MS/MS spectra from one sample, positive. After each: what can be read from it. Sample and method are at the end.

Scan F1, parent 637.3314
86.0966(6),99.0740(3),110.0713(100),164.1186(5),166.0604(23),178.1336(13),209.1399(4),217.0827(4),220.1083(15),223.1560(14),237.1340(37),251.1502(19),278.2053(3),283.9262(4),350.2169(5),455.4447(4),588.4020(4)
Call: Small ions: 166.0604 C7H8N3O2+, 110.0713 C5H8N3+, 86.0966 C5H12N+. RT 117 s.

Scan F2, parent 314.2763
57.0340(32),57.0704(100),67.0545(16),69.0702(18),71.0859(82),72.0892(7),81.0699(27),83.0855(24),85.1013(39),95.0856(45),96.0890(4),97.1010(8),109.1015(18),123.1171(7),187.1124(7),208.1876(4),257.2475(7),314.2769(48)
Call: Small ions: 109.1015 C8H13+, 97.1010 C7H13+, 95.0856 C7H11+, 85.1013 C6H13+, 83.0855 C6H11+, 81.0699 C6H9+, 71.0859 C5H11+, 69.0702 C5H9+, 67.0545 C5H7+, 57.0704 C4H9+, 57.0340 C3H5O+. RT 364 s.

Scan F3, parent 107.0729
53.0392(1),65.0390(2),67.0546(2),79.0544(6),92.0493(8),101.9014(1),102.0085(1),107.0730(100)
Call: Small ions: 92.0493 C6H6N+, 79.0544 C6H7+, 67.0546 C5H7+, 65.0390 C5H5+, 53.0392 C4H5+. RT 612 s.

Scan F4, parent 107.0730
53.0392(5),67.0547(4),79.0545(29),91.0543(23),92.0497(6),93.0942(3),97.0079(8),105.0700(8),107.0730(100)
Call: Small ions: 92.0497 C6H6N+, 91.0543 C7H7+, 79.0545 C6H7+, 67.0547 C5H7+, 53.0392 C4H5+. RT 212 s.

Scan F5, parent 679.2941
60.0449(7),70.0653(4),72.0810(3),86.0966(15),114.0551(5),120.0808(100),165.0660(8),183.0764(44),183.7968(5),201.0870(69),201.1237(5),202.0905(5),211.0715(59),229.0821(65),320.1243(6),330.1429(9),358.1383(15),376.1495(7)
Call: Small ions: 120.0808 C8H10N+, 114.0551 C5H8NO2+, 86.0966 C5H12N+, 60.0449 C2H6NO+. RT 192 s.

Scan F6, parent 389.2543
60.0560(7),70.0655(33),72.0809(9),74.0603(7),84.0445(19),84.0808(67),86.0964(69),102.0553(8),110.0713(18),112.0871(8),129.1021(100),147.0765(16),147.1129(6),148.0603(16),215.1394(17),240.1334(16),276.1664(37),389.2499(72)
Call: Small ions: 147.1129 C6H15N2O2+, 147.0765 C5H11N2O3+, 129.1021 C6H13N2O+, 112.0871 C5H10N3+, 110.0713 C5H8N3+, 102.0553 C4H8NO2+, 86.0964 C5H12N+, 84.0808 C5H10N+, 84.0445 C4H6NO+, 74.0603 C3H8NO+, 72.0809 C4H10N+, 70.0655 C4H8N+. Ranked ion formulas (unconfirmed): C21H33N4O3+, score 0.30. RT 29 s.

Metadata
Organism: Rattus
Acquired on: Q Exactive
Preparation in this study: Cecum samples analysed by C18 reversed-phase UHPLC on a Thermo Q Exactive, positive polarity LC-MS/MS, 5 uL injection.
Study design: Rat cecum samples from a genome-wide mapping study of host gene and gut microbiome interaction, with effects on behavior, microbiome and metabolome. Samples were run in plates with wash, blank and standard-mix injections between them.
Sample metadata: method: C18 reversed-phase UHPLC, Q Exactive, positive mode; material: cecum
Title: SEED - Rat Cecum
